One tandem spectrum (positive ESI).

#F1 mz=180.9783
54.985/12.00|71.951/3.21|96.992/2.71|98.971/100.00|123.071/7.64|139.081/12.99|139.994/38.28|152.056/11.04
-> Likely inorganic or metal-containing ion. A better scan would help confirm this. (p = 0.75). tR 0.1 min.

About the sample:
Source: Mus musculus
Sample metadata: enos background: +/+; genotype: db/db; material: plasma; health: diabetic
Data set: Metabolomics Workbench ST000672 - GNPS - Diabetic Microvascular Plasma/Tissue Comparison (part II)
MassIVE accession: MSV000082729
